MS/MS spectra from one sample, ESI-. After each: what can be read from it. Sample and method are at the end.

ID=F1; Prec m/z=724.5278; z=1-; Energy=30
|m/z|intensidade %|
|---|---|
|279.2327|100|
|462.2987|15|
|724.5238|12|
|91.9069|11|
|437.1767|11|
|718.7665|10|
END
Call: Likely formula C41H76NO7P ([M-H]-, ion C41H75NO7P-). Class: Glycerophospholipids. tR 812 s.
Peak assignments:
- 724.5238: C41H75NO7P- (precursor)
- 462.2987: C23H45NO6P-
- 279.2327: C18H31O2-

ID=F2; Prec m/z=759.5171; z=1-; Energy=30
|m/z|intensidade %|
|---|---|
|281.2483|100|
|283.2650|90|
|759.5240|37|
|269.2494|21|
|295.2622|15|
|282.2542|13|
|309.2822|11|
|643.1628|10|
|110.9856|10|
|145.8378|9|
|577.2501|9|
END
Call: Best ion formula, uncertain: C41H76O10P-. tR 829 s.
Ranked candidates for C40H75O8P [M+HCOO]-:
- CCCCCCCCC=CCCCCCCCC(=O)OCC(COP(=O)(O)OC)OC(=O)CCCCCCCC=CCCCCCCCC 0.07
- not listed 0.93
Peak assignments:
- 759.5240: C41H76O10P- (precursor)
- 283.2650: C18H35O2-
- 281.2483: C18H33O2-
- 269.2494: C17H33O2-
- 110.9856: CH4O4P-

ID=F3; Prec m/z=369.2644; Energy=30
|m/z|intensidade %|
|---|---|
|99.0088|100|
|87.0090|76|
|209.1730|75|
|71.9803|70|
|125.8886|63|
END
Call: Best ion formula, uncertain: C21H37O5-. The spectrum may be mixed. tR 845 s.

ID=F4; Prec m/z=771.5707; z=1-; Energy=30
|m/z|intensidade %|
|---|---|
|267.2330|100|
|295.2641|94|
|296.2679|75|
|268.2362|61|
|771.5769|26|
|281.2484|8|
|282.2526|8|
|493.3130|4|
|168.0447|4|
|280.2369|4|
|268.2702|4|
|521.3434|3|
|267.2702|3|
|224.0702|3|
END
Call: Best ion formula, uncertain: C43H81NO8P-. tR 847 s.

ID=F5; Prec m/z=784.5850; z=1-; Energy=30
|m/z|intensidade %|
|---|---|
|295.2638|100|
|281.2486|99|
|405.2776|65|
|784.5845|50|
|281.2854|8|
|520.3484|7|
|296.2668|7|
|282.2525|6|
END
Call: Best ion formula, uncertain: C44H83NO8P-. Class: Glycerophospholipids. tR 852 s.
Peak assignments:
- 784.5845: C44H83NO8P- (precursor)
- 405.2776: C21H42O5P-
- 295.2638: C19H35O2-
- 281.2854: C19H37O-
- 281.2486: C18H33O2-

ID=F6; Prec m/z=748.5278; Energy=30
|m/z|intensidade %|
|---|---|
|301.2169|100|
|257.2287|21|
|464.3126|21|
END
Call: Likely formula C43H76NO7P ([M-H]-, ion C43H75NO7P-). Class: Glycerophospholipids. tR 855 s.
Peak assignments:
- 301.2169: C20H29O2-

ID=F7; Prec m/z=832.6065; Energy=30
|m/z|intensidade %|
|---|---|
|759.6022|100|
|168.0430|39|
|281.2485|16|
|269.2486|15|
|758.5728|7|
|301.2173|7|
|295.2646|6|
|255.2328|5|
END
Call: Best ion formula, uncertain: C45H87NO10P-. tR 857 s.

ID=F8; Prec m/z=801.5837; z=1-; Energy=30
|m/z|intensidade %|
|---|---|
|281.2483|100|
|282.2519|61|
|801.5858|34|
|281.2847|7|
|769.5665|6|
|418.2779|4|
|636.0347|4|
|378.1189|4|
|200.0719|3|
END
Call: Likely the lipid PS O-38:2 (C44H84NO9P, [M-H]-). The selected precursor is its M+1 isotope peak. tR 859 s.

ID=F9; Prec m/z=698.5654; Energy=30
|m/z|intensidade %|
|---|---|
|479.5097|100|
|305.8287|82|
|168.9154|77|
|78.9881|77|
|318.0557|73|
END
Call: Likely inorganic or metal-containing ion. tR 860 s.

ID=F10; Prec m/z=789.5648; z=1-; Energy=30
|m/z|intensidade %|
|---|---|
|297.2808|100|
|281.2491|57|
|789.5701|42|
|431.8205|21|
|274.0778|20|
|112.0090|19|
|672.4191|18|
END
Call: Best ion formula, uncertain: C43H82O10P-. tR 864 s.
Peak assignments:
- 789.5701: C43H82O10P- (precursor)
- 297.2808: C19H37O2-
- 281.2491: C18H33O2-

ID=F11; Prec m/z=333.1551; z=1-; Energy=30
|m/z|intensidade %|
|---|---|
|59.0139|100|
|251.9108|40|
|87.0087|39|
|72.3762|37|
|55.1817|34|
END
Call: Best ion formula, uncertain: C15H25O8-. tR 884 s.
Peak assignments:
- 87.0087: C3H3O3-
- 59.0139: C2H3O2-

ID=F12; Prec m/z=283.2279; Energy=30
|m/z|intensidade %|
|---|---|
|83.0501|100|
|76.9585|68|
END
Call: Composition C17H31O3-; not identified further. A better scan would help confirm this. The spectrum may be mixed. tR 886 s.
Peak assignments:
- 83.0501: C5H7O-

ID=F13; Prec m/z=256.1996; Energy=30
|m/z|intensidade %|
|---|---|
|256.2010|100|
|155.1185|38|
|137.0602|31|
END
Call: Composition C15H27O3-; not identified further. The selected precursor is its M+1 isotope peak. The spectrum may be mixed. tR 890 s.

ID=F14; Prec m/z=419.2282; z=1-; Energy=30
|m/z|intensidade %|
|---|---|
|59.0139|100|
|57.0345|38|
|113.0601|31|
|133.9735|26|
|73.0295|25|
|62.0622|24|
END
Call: Best ion formula, uncertain: C20H35O9-. tR 903 s.
Peak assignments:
- 113.0601: C6H9O2-
- 73.0295: C3H5O2-
- 59.0139: C2H3O2-
- 57.0345: C3H5O-

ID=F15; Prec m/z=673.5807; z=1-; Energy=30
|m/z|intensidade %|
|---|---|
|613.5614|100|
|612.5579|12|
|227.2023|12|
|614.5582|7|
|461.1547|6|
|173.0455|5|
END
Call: Composition C39H78NO7-; not identified further. The selected precursor is its M+1 isotope peak. tR 904 s.

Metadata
Organism or sample type: Caenorhabditis elegans
Instrument: Thermo Orbitrap ID-X Tribrid
Method: negative mode lipidomics, C18
Medium: NGM plates with OP50, 51 mM NaCl
Material: whole worms (day 1 adults)
Time: day 1 adult
Genotype: wild type
Sample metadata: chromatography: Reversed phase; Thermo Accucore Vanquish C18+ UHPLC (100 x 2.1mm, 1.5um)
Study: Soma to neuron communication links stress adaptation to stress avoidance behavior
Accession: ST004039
